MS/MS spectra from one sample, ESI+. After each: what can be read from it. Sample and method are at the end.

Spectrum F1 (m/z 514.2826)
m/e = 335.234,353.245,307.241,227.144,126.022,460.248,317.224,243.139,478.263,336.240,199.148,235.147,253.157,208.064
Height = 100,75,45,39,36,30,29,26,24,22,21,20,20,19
assignment = C24H31O+,C24H33O2+,C23H31+,-,C2H8NO3S+,C26H38NO4S+,C24H29+,-,C26H40NO5S+,-,C15H19+,C18H19+,C18H21O+,C7H14NO4S+
Result: Tentatively 7-oxo-taurodeoxycholate, CC(CCC(=O)NCCS(=O)(=O)O)C1CCC2C3C(=O)CC4CC(O)CCC4(C)C3CC(O)C12C (C26H43NO7S, [M+H]+). Class: Steroids and steroid derivatives. Eluted at 4.1 min.
Possible structures for C26H43NO7S [M+H]+ (probability): 69% 7-oxo-taurodeoxycholate, CC(CCC(=O)NCCS(=O)(=O)O)C1CCC2C3C(=O)CC4CC(O)CCC4(C)C3CC(O)C12C | 31% something else

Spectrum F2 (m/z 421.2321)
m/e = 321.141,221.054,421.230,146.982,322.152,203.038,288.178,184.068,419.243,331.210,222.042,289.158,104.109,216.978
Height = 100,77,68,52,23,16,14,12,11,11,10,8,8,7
assignment = C12H27NaO6P+,C6H15NaO5P+,C18H39NaO7P+ (precursor),C2H5NaO4P+,-,-,-,-,-,-,-,-,-,-
Result: Tentatively Tri(butoxyethyl)phosphate, CCCCOCCOP(=O)(OCCOCCCC)OCCOCCCC (C18H39O7P, [M+Na]+). Class: Organic phosphoric acids and derivatives. Eluted at 3.9 min.
Possible structures for C18H39O7P [M+Na]+ (probability): 65% Tri(butoxyethyl)phosphate, CCCCOCCOP(=O)(OCCOCCCC)OCCOCCCC | 35% something else

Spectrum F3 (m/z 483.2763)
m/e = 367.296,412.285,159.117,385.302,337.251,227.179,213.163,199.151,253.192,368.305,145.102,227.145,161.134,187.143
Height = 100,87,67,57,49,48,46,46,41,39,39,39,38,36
assignment = -,-,C12H15+,-,C24H33O+,C17H23+,C16H21+,C12H23S+,C19H25+,-,C11H13+,C13H23OS+,C9H21S+,-
Result: Likely formula C26H46O8S ([M+H-2H2O]+, ion C26H43O6S+). Class: Steroids and steroid derivatives. Eluted at 4.6 min.
Possible structures for C26H46O8S [M+H-2H2O]+ (probability): 14% CC(CCC(CCO)OS(=O)(=O)O)C1CCC2C3C(O)CC4CC(O)CCC4(C)C3CC(O)C12C | 11% CC(CCC(O)CCOS(=O)(=O)O)C1CCC2C3C(O)CC4CC(O)CCC4(C)C3CC(O)C12C (in silico) | 75% something else

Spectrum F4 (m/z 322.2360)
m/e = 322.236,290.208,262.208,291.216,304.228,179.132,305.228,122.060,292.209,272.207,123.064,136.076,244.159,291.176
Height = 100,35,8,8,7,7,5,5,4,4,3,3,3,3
assignment = C19H32NO3+ (precursor),C18H28NO2+,-,-,C19H30NO2+,-,-,C7H8NO+,-,-,-,C8H10NO+,-,-
Result: Tentative composition C19H32NO3+. Eluted at 4.5 min.

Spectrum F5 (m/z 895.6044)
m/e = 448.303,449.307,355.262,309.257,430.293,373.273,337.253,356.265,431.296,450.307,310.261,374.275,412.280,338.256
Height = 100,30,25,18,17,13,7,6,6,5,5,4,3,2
assignment = C26H42NO5+,-,C24H35O2+,C23H33+,C26H40NO4+,C24H37O3+,C24H33O+,-,-,-,-,-,-,-
Result: Tentative composition C52H83N2O10+. Eluted at 4.8 min.

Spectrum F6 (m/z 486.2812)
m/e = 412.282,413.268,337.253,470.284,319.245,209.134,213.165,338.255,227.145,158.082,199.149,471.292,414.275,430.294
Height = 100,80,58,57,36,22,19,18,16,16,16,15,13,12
assignment = C24H39NNaO3+,-,C24H33O+,-,C17H35O5+,-,C16H21+,-,-,-,C15H19+,-,-,-
Result: Likely formula C26H41NO6 ([M+Na]+, ion C26H41NNaO6+). Class: Steroids and steroid derivatives. This scan alone may not settle the call. Eluted at 4.5 min.
Possible structures for C26H41NO6 [M+Na]+ (probability): 18% 7-oxo-glycodeoxycholate, CC(CCC(=O)NCC(=O)O)C1CCC2C3C(=O)CC4CC(O)CCC4(C)C3CC(O)C12C | 82% something else

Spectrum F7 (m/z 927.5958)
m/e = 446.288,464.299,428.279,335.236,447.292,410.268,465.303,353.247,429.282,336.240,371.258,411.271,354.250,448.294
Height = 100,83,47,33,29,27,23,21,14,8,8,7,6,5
assignment = C26H40NO5+,C26H42NO6+,C26H38NO4+,C24H31O+,-,C26H36NO3+,-,C24H33O2+,-,-,C24H35O3+,-,-,-
Result: Tentative composition C52H83N2O12+. Class: Steroids and steroid derivatives. Eluted at 4.3 min.

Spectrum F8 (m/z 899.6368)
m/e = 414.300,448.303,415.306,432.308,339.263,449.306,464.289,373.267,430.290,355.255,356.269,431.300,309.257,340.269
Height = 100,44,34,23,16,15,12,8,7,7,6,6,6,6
assignment = C26H40NO3+,-,-,C26H42NO4+,C19H35N2O3+,-,-,C19H37N2O5+,-,C19H35N2O4+,-,-,C23H33+,-
Result: Composition C52H87N2O10+; not identified further. This scan alone may not settle the call. Eluted at 4.8 min.
Possible structures for C26H43NO5 [2M+H]+ (probability): 29% glycodeoxycholic acid, CC(CCC(=O)NCC(=O)O)C1CCC2C3CCC4CC(O)CCC4(C)C3CC(O)C12C | 24% Glycoursodeoxycholic acid, CC(CCC(=O)NCC(=O)O)C1CCC2C3C(O)CC4CC(O)CCC4(C)C3CCC12C | 3% Glycohyodeoxycholic acid, CC(CCC(=O)NCC(=O)O)C1CCC2C3CC(O)C4CC(O)CCC4(C)C3CCC12C | 44% something else

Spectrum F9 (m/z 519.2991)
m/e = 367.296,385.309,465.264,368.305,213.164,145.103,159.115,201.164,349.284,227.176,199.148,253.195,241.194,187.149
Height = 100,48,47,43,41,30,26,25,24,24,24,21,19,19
assignment = -,C23H45O2S+,C26H41O5S+,-,C16H21+,C8H17S+,-,C15H21+,-,-,C15H19+,-,C18H25+,C14H19+
Result: Likely formula C26H46O8S ([M+H]+, ion C26H47O8S+). Class: Steroids and steroid derivatives. Eluted at 4.6 min.
Possible structures for C26H46O8S [M+H]+ (probability): 10% CC(CCC(CCO)OS(=O)(=O)O)C1CCC2C3C(O)CC4CC(O)CCC4(C)C3CC(O)C12C | 8% CC(CCC(O)CCOS(=O)(=O)O)C1CCC2C3C(O)CC4CC(O)CCC4(C)C3CC(O)C12C (in silico) | 4% CC(CCC(O)C(C)OS(=O)(=O)O)C1CCC2C3C(O)CC4CC(O)CCC4(C)C3CC(O)C12C (in silico) | 78% something else

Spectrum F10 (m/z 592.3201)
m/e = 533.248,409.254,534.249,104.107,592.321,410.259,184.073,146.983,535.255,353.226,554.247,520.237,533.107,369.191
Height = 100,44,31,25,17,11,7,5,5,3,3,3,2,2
assignment = C23H43NaO10P+,-,-,C5H14NO+,C26H52NNaO10P+ (precursor),-,-,-,-,-,-,-,-,-
Result: Tentatively the lipid LPC 18:1;O3 (C26H52NO10P, [M+Na]+). This ion alone may not settle the call. Eluted at 3.9 min.

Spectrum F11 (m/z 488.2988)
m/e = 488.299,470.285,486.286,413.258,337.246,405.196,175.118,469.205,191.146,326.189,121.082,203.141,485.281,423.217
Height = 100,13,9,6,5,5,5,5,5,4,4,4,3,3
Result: Composition C26H43NNaO6+; not identified further. This scan alone may not settle the call. Eluted at 4.1 min.

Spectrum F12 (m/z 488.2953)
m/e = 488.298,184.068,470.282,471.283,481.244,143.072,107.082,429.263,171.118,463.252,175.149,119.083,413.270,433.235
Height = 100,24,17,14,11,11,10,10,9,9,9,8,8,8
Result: Composition C26H43NNaO6+; not identified further. This scan alone may not settle the call. Eluted at 4.7 min.

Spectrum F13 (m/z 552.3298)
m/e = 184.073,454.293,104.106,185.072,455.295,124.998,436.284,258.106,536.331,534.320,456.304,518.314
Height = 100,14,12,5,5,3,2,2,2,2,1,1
assignment = -,C21H45NO7P+,C5H14NO+,-,-,-,-,-,-,-,-,-
Result: Tentatively the lipid LPC 18:2;O2 (C26H50NO9P, [M+H]+). Eluted at 4.4 min.

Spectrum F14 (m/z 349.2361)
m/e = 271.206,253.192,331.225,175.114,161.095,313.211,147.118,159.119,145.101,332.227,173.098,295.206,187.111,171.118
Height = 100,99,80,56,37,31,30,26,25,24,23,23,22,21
assignment = C19H27O+,C19H25+,C21H31O3+,-,C11H13O+,-,-,-,C11H13+,-,-,C21H27O+,C13H15O+,-
Result: Likely formula C21H32O4 ([M+H]+, ion C21H33O4+). Class: Steroids and steroid derivatives. Eluted at 4.1 min.
Possible structures for C21H32O4 [M+H]+ (probability): 44% CC(=O)C1(O)CCC2C3CCC4CC(O)CCC4(C)C3C(=O)CC21C | 30% Alfadolone, CC12CC(=O)C3C(CCC4CC(O)CCC43C)C1CCC2C(=O)CO | 6% CC(=O)C1(O)CCC2C3CC(=O)C4CC(O)CCC4(C)C3CCC21C | 20% something else

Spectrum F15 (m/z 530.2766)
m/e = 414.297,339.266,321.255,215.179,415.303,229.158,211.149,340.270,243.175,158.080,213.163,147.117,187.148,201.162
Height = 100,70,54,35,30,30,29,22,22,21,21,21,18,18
assignment = -,C24H35O+,C24H33+,C16H23+,-,C16H21O+,-,-,-,C7H12NO3+,C16H21+,C11H15+,C14H19+,C15H21+
Result: Tentatively glycodeoxycholic acid 3-sulfate, CC(CCC(=O)NCC(=O)O)C1CCC2C3CCC4CC(OS(=O)(=O)O)CCC4(C)C3CC(O)C12C (C26H43NO8S, [M+H]+). Class: Steroids and steroid derivatives. Eluted at 4.4 min.
Possible structures for C26H43NO8S [M+H]+ (probability): 55% glycodeoxycholic acid 3-sulfate, CC(CCC(=O)NCC(=O)O)C1CCC2C3CCC4CC(OS(=O)(=O)O)CCC4(C)C3CC(O)C12C | 9% CC(CCC(=O)NCC(=O)O)C1CCC2C3C(O)CC4CC(OS(=O)(=O)O)CCC4(C)C3CCC12C | 5% glycochenodeoxycholic acid 7-sulfate, CC(CCC(=O)NCC(=O)O)C1CCC2C3C(OS(=O)(=O)O)CC4CC(O)CCC4(C)C3CCC12C | 31% something else

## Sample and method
Source given for the study: animalia
MS platform: maXis
Preparation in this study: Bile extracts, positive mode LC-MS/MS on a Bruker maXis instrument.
Method: positive mode LC-MS/MS, maXis
Material: bile
Data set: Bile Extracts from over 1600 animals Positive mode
